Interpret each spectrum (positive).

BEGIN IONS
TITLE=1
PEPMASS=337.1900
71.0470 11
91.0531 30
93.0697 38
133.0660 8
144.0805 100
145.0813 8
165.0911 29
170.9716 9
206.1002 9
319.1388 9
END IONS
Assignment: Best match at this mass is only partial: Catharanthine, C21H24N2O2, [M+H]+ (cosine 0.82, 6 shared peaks). Formula: undetermined. By mass alone: 144.0805 C10H10N+, 93.0697 C7H9+. Eluted at 479 s.

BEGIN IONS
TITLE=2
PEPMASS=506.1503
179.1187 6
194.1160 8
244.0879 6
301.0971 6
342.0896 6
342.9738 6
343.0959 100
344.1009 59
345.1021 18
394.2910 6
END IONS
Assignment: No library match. Ranked ion formulas (unconfirmed): C31H25NO4P+ (85% of fragment height). Top candidate: [M+H]+ of C31H24NO4P. Eluted at 849 s.

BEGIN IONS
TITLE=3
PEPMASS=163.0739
45.0370 26
83.0490 11 C5H7O+
105.0334 100 C7H5O+
106.0631 9
108.9502 13
141.9818 8
143.9713 13
146.0725 9
146.0947 5
END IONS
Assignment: Likely formula C10H10O2 ([M+H]+, ion C10H11O2+). (p = 0.82). Eluted at 1179 s.
Ranked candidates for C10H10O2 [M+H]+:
Benzoylacetone, CC(=O)CC(=O)c1ccccc1, p=28%
Allyl benzoate, C=CCOC(=O)c1ccccc1, p=7%
3-methyl-2,4-benzodioxepine, CC1OC=c2ccccc2=CO1, p=6%
not listed, p=59%

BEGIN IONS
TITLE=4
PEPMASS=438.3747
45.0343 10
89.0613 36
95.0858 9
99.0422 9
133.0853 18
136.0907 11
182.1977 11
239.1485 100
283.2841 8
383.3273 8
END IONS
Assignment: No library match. Formula: undetermined. By mass alone: 95.0858 C7H11+, 45.0343 C2H5O+. Eluted at 1458 s.

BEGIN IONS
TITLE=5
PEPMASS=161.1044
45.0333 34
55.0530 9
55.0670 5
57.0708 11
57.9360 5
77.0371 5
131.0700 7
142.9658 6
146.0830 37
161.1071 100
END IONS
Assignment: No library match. Formula: undetermined. By mass alone: 57.0708 C4H9+, 55.0530 C4H7+. Eluted at 1525 s.

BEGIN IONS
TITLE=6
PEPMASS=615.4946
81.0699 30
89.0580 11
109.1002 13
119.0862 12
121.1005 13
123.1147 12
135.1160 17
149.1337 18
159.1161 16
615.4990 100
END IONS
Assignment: Likely formula C39H66O5 ([M+H]+, ion C39H67O5+). Eluted at 1573 s.

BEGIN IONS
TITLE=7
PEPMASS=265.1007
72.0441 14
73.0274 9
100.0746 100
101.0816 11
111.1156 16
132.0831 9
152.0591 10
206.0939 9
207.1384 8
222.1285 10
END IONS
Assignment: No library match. Formula: undetermined. By mass alone: 111.1156 C8H15+, 73.0274 C3H5O2+, 72.0441 C3H6NO+. Eluted at 1620 s.

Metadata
Sample origin: Nepenthes x ventrata
MS platform: Bruker Daltonics maXis series
Sample metadata: time: 72 h; extract: polar (methanol buffer); method: diluted 1:10 injection, positive mode; material: leaf blade; treatment: fed Drosophila melanogaster
Title: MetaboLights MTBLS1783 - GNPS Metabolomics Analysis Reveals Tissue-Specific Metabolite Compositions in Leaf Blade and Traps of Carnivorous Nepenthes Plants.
Tags: GNPS Metabolomics MetaboLights
